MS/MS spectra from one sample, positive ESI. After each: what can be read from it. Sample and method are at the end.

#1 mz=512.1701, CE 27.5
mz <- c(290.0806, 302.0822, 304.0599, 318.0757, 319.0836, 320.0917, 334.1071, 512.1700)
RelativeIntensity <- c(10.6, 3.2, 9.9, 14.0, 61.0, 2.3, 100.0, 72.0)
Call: Ranked ion formulas (unconfirmed): C30H26NO7+ 0.76. The first would be C30H25NO7 as [M+H]+. If C30H26NO7+: assigned ions: 334.1071 C20H16NO4+, 318.0757 C19H12NO4+, 304.0599 C18H10NO4+, 290.0806 C18H12NO3+.

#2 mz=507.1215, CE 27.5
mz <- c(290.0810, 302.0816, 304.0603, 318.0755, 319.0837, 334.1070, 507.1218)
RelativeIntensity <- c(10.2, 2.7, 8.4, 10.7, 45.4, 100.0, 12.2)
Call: Ranked ion formulas (unconfirmed): C26H23N2O7S+ 0.22.

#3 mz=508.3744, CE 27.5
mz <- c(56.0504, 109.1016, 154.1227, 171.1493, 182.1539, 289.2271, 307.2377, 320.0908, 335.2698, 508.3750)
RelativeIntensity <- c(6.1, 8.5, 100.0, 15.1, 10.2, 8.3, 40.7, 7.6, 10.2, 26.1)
ion <- c("C3H6N+", "C8H13+", "C9H16NO+", "C9H19N2O+", "C11H20NO+", "C18H29N2O+", "C18H31N2O2+", NA, "C20H35N2O2+", "C28H50N3O5+ precursor")
Call: C28H50N3O5+; most likely C28H49N3O5 as [M+H]+. No structure assigned.

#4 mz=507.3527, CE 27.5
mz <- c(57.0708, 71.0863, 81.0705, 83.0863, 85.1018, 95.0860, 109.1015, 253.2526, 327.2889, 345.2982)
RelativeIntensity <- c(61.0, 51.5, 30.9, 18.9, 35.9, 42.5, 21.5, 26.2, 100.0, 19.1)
ion <- c("C4H9+", "C5H11+", "C6H9+", "C6H11+", "C6H13+", "C7H11+", "C8H13+", "C17H33O+", "C20H39O3+", NA)
Call: Best ion formula, uncertain: C26H51O9+.

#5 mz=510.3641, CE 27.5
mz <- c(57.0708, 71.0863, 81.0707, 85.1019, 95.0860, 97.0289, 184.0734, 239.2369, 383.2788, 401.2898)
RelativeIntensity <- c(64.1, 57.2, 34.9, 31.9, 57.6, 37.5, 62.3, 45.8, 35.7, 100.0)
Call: Small ions: 97.0289 C5H5O2+, 95.0860 C7H11+, 85.1019 C6H13+.

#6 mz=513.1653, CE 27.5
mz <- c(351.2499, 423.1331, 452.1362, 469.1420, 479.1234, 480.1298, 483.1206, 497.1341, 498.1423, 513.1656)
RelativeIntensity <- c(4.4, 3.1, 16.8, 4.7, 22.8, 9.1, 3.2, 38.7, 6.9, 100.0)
ion <- c(NA, "C26H19N2O4+", "C27H20N2O5+•", NA, "C28H19N2O6+", NA, "C27H19N2O7+", "C28H21N2O7+", "C28H22N2O7+•", "C29H25N2O7+ precursor")
Call: C29H25N2O7+; most likely C29H24N2O7 as [M+H]+. No structure assigned.

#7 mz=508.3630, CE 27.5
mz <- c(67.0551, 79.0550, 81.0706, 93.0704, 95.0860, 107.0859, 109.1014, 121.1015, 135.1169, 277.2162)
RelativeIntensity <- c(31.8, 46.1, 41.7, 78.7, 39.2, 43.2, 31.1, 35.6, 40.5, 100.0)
ion <- c("C5H7+", "C6H7+", "C6H9+", "C7H9+", "C7H11+", "C8H11+", "C8H13+", "C9H13+", "C10H15+", "C18H29O2+")
Call: Best ion formula, uncertain: C29H50NO6+.

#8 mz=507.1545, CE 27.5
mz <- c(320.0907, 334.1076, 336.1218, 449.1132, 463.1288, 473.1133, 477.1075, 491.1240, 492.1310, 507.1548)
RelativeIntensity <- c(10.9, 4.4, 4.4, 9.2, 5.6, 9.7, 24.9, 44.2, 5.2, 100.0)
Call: Ranked ion formulas (unconfirmed): C22H27N4O8S+ 0.10.

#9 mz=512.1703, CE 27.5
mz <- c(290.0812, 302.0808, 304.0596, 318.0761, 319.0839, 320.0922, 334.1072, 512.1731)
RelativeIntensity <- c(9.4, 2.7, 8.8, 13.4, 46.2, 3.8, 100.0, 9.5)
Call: Ranked ion formulas (unconfirmed): C30H26NO7+ 0.78. The first would be C30H25NO7 as [M+H]+. If C30H26NO7+: peaks explained: 334.1072 C20H16NO4+, 318.0761 C19H12NO4+, 304.0596 C18H10NO4+, 290.0812 C18H12NO3+.

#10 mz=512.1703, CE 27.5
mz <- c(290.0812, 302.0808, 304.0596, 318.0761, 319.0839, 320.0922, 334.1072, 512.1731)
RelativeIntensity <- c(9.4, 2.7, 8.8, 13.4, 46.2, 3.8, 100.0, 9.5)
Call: Ranked ion formulas (unconfirmed): C30H26NO7+ 0.78. The first would be C30H25NO7 as [M+H]+. If C30H26NO7+: fragment formulas: 334.1072 C20H16NO4+, 318.0761 C19H12NO4+, 304.0596 C18H10NO4+, 290.0812 C18H12NO3+.

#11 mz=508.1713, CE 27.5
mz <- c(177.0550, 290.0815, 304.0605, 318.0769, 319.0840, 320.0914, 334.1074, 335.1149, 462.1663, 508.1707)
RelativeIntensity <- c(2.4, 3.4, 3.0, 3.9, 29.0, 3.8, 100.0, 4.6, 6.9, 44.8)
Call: Ranked ion formulas (unconfirmed): C26H26N3O8+ 0.84; C21H31N3NaO8S+ 0.09. The first would be C26H25N3O8 as [M+H]+. If C26H26N3O8+: peaks explained: 462.1663 C25H24N3O6+, 334.1074 C20H16NO4+.

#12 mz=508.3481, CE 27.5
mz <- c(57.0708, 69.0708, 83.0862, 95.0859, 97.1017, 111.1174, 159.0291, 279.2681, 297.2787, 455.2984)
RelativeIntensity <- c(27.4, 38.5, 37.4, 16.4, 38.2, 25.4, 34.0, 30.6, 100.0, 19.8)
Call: Small ions: 159.0291 C6H7O5+, 111.1174 C8H15+, 97.1017 C7H13+, 95.0859 C7H11+, 83.0862 C6H11+.

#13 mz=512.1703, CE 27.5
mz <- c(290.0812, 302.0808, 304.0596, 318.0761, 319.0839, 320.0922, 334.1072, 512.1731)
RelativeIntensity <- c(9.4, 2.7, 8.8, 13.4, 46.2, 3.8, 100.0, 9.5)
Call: Ranked ion formulas (unconfirmed): C30H26NO7+ 0.78. The first would be C30H25NO7 as [M+H]+. If C30H26NO7+: main product ions: 334.1072 C20H16NO4+, 318.0761 C19H12NO4+, 304.0596 C18H10NO4+, 290.0812 C18H12NO3+.

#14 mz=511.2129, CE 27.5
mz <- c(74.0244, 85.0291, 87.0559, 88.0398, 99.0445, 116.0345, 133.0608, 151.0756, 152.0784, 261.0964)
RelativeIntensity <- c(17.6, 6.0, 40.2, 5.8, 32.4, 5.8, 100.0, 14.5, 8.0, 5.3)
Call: Ranked ion formulas (unconfirmed): C20H35N2O13+ 0.77. If C20H35N2O13+: main product ions: 261.0964 C11H17O7+, 151.0756 C9H11O2+, 133.0608 C4H9N2O3+, 116.0345 C4H6NO3+, 99.0445 C5H7O2+, 88.0398 C3H6NO2+, 87.0559 C3H7N2O+, 85.0291 C4H5O2+, 74.0244 C2H4NO2+.

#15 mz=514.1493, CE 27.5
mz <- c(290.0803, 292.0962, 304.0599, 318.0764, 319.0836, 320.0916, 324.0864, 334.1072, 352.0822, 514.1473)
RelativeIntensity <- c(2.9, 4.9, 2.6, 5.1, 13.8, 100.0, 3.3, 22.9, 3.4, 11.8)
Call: Ranked ion formulas (unconfirmed): C29H24NO8+ 0.78; C21H28N3O10S+ 0.10. The first would be C29H23NO8 as [M+H]+. If C29H24NO8+: main product ions: 334.1072 C20H16NO4+, 320.0916 C19H14NO4+, 318.0764 C19H12NO4+, 292.0962 C18H14NO3+.

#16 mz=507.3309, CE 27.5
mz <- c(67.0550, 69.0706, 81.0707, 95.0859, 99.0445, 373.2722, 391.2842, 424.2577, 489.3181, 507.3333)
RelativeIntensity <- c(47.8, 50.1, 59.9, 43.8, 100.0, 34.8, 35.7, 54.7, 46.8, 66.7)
ion <- c("C5H7+", "C5H9+", "C6H9+", "C7H11+", "C5H7O2+", NA, "C24H39O4+", NA, NA, "C29H47O7+ precursor")
Call: Best ion formula, uncertain: C29H47O7+.

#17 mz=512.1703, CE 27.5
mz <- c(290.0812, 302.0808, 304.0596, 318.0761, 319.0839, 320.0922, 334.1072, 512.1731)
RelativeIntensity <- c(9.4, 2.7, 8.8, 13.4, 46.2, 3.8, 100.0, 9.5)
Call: Ranked ion formulas (unconfirmed): C30H26NO7+ 0.78. The first would be C30H25NO7 as [M+H]+. If C30H26NO7+: peaks explained: 334.1072 C20H16NO4+, 318.0761 C19H12NO4+, 304.0596 C18H10NO4+, 290.0812 C18H12NO3+.

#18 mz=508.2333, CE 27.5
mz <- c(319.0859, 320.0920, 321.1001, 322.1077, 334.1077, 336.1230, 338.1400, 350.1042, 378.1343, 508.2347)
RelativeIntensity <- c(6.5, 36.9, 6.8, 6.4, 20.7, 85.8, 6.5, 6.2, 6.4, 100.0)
ion <- c(NA, "C19H14NO4+", NA, "C19H16NO4+", "C20H16NO4+", "C20H18NO4+", "C20H20NO4+", NA, "C22H20NO5+", "C29H34NO7+ precursor")
Call: Best ion formula, uncertain: C29H34NO7+.

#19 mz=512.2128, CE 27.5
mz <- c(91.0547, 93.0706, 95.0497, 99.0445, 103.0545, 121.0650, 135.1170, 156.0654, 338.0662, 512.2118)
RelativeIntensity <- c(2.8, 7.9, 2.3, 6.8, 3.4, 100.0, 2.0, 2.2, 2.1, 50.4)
ion <- c(NA, "C7H9+", NA, "C5H7O2+", NA, "C8H9O+", NA, NA, NA, "C24H34NO11+ precursor")
Call: Tentatively Syringopicroside, CC1C(=O)CC2C(C(=O)OCCc3ccc(O)cc3)=COC(OC3OC(CO)C(O)C(O)C3O)C12 or a related isomer (C24H30O11, [M+NH4]+).

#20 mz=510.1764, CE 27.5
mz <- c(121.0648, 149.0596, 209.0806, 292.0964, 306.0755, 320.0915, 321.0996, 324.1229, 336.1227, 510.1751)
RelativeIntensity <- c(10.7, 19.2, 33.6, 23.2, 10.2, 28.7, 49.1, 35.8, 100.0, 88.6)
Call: Ranked ion formulas (unconfirmed): C27H28NO9+ 0.78. If C27H28NO9+: assigned ions: 336.1227 C20H18NO4+, 324.1229 C19H18NO4+, 320.0915 C19H14NO4+, 306.0755 C18H12NO4+, 292.0964 C18H14NO3+, 209.0806 C11H13O4+, 149.0596 C9H9O2+, 121.0648 C8H9O+.

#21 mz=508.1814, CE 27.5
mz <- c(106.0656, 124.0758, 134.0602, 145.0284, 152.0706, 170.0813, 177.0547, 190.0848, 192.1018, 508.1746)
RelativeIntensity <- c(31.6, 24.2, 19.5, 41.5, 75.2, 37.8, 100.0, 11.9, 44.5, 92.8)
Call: Small ions: 170.0813 C8H12NO3+, 152.0706 C8H10NO2+, 124.0758 C7H10NO+, 106.0656 C7H8N+.

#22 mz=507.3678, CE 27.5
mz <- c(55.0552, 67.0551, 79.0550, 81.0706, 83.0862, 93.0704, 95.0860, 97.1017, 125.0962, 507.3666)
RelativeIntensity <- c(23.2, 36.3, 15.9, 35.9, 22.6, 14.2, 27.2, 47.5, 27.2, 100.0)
ion <- c("C4H7+", "C5H7+", "C6H7+", "C6H9+", "C6H11+", "C7H9+", "C7H11+", "C7H13+", "C8H13O+", "C30H51O6+ precursor")
Call: Best ion formula, uncertain: C30H51O6+.

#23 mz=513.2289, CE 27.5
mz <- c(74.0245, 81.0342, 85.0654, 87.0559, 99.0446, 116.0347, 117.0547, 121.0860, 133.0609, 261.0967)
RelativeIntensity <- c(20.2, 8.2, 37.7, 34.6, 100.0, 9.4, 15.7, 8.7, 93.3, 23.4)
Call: Ranked ion formulas (unconfirmed): C20H37N2O13+ 0.52. If C20H37N2O13+: peaks explained: 261.0967 C11H17O7+, 133.0609 C4H9N2O3+, 121.0860 C5H13O3+, 117.0547 C5H9O3+, 116.0347 C4H6NO3+, 99.0446 C5H7O2+, 87.0559 C3H7N2O+, 85.0654 C5H9O+, 81.0342 C5H5O+, 74.0245 C2H4NO2+.

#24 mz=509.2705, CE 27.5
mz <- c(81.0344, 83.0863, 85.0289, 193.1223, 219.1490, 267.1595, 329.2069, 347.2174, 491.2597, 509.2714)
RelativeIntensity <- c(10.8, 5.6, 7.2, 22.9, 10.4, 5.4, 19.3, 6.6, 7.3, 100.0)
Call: Neutral losses: H2O to 491.2597, C6H10O5 to 347.2174, C6H12O6 to 329.2069. Small ions: 85.0289 C4H5O2+, 83.0863 C6H11+.

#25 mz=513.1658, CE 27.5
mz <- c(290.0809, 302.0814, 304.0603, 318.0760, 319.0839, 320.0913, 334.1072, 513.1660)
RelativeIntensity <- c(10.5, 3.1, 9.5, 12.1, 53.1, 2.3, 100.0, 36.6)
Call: Ranked ion formulas (unconfirmed): C29H25N2O7+ 0.39.

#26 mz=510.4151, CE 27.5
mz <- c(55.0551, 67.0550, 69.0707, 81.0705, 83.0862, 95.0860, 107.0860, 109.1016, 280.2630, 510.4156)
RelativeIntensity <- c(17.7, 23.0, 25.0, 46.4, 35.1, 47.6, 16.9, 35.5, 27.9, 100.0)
ion <- c("C4H7+", "C5H7+", "C5H9+", "C6H9+", "C6H11+", "C7H11+", "C8H11+", "C8H13+", "C18H34NO+", "C30H56NO5+ precursor")
Call: C30H56NO5+; most likely C30H55NO5 as [M+H]+. No structure assigned.

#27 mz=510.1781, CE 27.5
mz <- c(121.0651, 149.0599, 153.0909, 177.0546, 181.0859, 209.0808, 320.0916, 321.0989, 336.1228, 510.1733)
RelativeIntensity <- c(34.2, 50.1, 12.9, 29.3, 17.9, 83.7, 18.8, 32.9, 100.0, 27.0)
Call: Small ions: 121.0651 C8H9O+.

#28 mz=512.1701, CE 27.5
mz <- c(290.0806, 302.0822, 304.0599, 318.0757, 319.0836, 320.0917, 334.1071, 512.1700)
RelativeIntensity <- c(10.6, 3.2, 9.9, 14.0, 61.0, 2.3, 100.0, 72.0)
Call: Ranked ion formulas (unconfirmed): C30H26NO7+ 0.76. The first would be C30H25NO7 as [M+H]+. If C30H26NO7+: peaks explained: 334.1071 C20H16NO4+, 318.0757 C19H12NO4+, 304.0599 C18H10NO4+, 290.0806 C18H12NO3+.

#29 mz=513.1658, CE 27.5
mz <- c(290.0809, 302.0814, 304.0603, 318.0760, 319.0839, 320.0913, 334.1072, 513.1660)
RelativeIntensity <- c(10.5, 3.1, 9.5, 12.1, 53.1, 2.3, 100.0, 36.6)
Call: Ranked ion formulas (unconfirmed): C29H25N2O7+ 0.39.

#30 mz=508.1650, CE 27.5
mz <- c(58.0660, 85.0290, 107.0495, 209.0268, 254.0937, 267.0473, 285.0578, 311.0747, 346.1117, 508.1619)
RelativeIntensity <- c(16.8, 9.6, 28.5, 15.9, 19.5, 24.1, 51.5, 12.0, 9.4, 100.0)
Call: Ranked ion formulas (unconfirmed): C24H30NO9S+ 0.10. Neutral losses: C6H10O5 to 346.1117. Small ions: 107.0495 C7H7O+, 85.0290 C4H5O2+.

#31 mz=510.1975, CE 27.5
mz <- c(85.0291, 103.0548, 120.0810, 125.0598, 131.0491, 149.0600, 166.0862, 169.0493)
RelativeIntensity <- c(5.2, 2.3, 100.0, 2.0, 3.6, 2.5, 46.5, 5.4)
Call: Ranked ion formulas (unconfirmed): C24H32NO11+ 0.89. The first would be C24H28O11 as [M+NH4]+. If C24H32NO11+: fragments: 169.0493 C8H9O4+, 166.0862 C9H12NO2+, 85.0291 C4H5O2+.

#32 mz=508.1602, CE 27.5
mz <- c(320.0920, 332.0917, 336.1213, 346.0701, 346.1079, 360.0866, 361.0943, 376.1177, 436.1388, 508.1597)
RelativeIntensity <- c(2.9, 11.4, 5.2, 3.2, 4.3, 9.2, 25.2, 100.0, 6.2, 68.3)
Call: Ranked ion formulas (unconfirmed): C27H26NO9+ 0.84. If C27H26NO9+: peaks explained: 436.1388 C24H22NO7+, 376.1177 C22H18NO5+, 360.0866 C21H14NO5+, 346.1079 C21H16NO4+, 332.0917 C20H14NO4+. Neutral losses: C5H8O4 to 376.1177.

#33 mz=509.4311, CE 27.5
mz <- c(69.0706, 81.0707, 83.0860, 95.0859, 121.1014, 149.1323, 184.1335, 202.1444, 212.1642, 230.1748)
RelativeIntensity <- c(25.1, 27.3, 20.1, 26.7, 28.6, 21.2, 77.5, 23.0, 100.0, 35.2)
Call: Ranked ion formulas (unconfirmed): C30H57N2O4+ 0.63. The first would be C30H56N2O4 as [M+H]+. If C30H57N2O4+: peaks explained: 230.1748 C12H24NO3+, 212.1642 C12H22NO2+, 202.1444 C10H20NO3+, 184.1335 C10H18NO2+, 149.1323 C11H17+, 121.1014 C9H13+, 95.0859 C7H11+, 83.0860 C6H11+, 81.0707 C6H9+, 69.0706 C5H9+.

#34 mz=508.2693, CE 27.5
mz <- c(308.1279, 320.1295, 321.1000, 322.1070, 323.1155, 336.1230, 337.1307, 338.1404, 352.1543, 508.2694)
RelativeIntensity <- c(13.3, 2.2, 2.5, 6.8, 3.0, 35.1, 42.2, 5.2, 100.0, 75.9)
ion <- c("C19H18NO3+", NA, NA, "C19H16NO4+", NA, "C20H18NO4+", "C20H19NO4+•", "C20H20NO4+", "C21H22NO4+", "C30H38NO6+ precursor")
Call: C30H38NO6+; most likely C30H38NO6 as [M]+. No structure assigned. Likely class: Isoquinolines and derivatives.

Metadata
Organism listed for the study: Coptis chinensis
Mass spectrometer: Q Exactive
Dataset: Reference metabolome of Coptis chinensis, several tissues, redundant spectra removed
